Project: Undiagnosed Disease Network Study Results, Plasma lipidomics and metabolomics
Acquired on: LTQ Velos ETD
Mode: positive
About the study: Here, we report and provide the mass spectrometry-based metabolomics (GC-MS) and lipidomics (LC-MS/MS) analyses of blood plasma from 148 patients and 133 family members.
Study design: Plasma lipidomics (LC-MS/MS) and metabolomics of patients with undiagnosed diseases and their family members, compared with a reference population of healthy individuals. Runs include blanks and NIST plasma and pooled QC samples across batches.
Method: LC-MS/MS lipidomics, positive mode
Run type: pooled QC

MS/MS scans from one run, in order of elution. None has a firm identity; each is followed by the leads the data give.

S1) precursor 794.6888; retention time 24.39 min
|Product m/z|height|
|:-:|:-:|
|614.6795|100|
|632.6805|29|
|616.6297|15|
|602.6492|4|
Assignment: Composition C48H92NO7+; not identified further. This scan alone may not settle the call.

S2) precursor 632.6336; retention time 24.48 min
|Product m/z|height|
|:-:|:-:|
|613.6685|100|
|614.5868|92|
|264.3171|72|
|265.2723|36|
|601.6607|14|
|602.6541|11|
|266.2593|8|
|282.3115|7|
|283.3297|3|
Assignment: Composition C42H82NO2+; not identified further. This scan alone may not settle the call. Much of the strong signal is not assigned to this ion.

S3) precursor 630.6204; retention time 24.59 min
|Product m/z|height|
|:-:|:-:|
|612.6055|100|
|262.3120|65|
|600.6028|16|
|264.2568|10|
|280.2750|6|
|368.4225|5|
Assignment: Best ion formula, uncertain: C42H80NO2+. This scan alone may not settle the call.

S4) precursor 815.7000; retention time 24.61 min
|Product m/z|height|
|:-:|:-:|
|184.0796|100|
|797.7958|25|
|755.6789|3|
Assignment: Best ion formula, uncertain: C47H96N2O6P+. This scan alone may not settle the call. Much of the strong signal is not assigned to this ion.

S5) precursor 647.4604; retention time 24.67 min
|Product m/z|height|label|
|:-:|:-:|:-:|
|647.4620|100|C42H64O3P+ precursor|
|441.2939|11||
|347.1787|4||
|591.3992|3|C38H56O3P+ (C4H8 lost)|
|385.2310|1||
|403.2423|1|C24H36O3P+|
|442.2976|1||
|189.1648|1|C14H21+|
|147.1178|1|C11H15+|
|291.1159|1|C16H20O3P+|
Assignment: Tentatively Irgafos 168, CC(C)(C)c1ccc(OP(Oc2ccc(C(C)(C)C)cc2C(C)(C)C)Oc2ccc(C(C)(C)C)cc2C(C)(C)C)c(C(C)(C)C)c1 (C42H63O3P, [M+H]+). Class: Benzene and substituted derivatives.
Possible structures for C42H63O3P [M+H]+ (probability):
- Irgafos 168, CC(C)(C)c1ccc(OP(Oc2ccc(C(C)(C)C)cc2C(C)(C)C)Oc2ccc(C(C)(C)C)cc2C(C)(C)C)c(C(C)(C)C)c1, p=61%
- tris(3,5-ditert-butylphenyl) phosphite, CC(C)(C)c1cc(OP(Oc2cc(C(C)(C)C)cc(C(C)(C)C)c2)Oc2cc(C(C)(C)C)cc(C(C)(C)C)c2)cc(C(C)(C)C)c1, p=7%
- other, p=32%

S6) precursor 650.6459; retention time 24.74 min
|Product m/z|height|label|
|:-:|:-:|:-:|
|632.6375|100|C42H82NO2+ (H2O lost)|
|284.2963|35|C18H38NO+|
|266.2856|17|C18H36N+|
|302.3069|8|C18H40NO2+|
|614.6270|7|C42H80NO+ (2 H2O lost)|
|650.6482|5|C42H84NO3+ precursor|
Assignment: Tentatively the lipid Cer 42:1;O2 (C42H83NO3, [M+H]+).

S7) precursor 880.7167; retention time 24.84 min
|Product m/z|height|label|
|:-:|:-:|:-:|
|184.0085|100||
|597.5236|43|C40H69O3+|
|598.5773|23|C37H76NO4+|
|820.7586|16||
|862.7615|14||
|861.8096|14||
|599.5871|12||
|579.5650|9||
|600.5349|6|C39H70NO3+|
|821.7546|6||
|607.6423|5|C41H83O2+|
|594.5785|5||
|523.4324|4||
|767.7166|3||
Assignment: Likely the lipid PC O-44:4 (C52H98NO7P, [M+H]+). This scan alone may not settle the call.

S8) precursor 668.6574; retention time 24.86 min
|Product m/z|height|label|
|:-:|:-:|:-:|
|650.6478|100|C42H84NO3+ (H2O lost)|
|311.2961|78|C20H39O2+|
|283.2646|75|C18H35O2+|
|300.2913|54|C18H38NO2+|
|282.2806|54|C18H36NO+|
|264.2699|35|C18H34N+|
|318.3018|24|C18H40NO3+|
|632.6376|20|C42H82NO2+ (2 H2O lost)|
|368.3905|16|C24H50NO+|
|265.2542|12|C18H33O+|
|651.6530|8||
|312.2994|7||
|284.2681|5||
|252.2700|4|C17H34N+|
|95.0858|3||
Assignment: Likely the lipid Cer 42:0;O3 (C42H85NO4, [M+H]+).

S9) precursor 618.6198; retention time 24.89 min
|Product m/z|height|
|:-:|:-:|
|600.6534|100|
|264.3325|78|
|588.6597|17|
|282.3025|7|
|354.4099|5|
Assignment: Best ion formula, uncertain: C41H80NO2+. This scan alone may not settle the call. Much of the strong signal is not assigned to this ion.

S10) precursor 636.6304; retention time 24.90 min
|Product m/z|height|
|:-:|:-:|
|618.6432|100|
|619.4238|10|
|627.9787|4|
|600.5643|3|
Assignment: Composition C41H82NO3+; not identified further. This scan alone may not settle the call. Much of the strong signal is not assigned to this ion.

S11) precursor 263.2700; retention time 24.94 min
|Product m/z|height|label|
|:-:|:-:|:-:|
|132.1388|100|C7H18NO+|
|104.9925|4||
Assignment: Best ion formula, uncertain: C14H35N2O2+.

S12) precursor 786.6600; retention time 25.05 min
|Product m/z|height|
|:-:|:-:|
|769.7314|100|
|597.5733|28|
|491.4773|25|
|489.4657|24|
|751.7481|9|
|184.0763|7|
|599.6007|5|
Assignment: Best ion formula, uncertain: C49H88NO6+. This scan alone may not settle the call. Much of the strong signal is not assigned to this ion.

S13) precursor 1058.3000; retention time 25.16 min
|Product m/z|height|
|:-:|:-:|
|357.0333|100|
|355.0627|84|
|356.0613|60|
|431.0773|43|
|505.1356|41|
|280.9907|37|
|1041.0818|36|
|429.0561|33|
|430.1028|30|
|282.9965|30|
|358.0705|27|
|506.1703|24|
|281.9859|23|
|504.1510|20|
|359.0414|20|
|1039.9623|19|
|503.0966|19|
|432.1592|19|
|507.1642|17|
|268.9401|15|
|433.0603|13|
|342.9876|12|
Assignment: Likely siloxane background ion. This scan alone may not settle the call.

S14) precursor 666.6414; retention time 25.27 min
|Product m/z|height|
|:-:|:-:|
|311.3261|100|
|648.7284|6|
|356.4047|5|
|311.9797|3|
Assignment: Best ion formula, uncertain: C42H84NO4+. This scan alone may not settle the call. Much of the strong signal is not assigned to this ion.

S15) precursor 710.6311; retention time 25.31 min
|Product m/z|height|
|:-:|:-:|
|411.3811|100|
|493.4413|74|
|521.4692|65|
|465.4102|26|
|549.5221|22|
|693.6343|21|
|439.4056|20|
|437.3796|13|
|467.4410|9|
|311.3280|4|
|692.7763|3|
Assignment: Composition C43H84NO6+; not identified further. This scan alone may not settle the call.
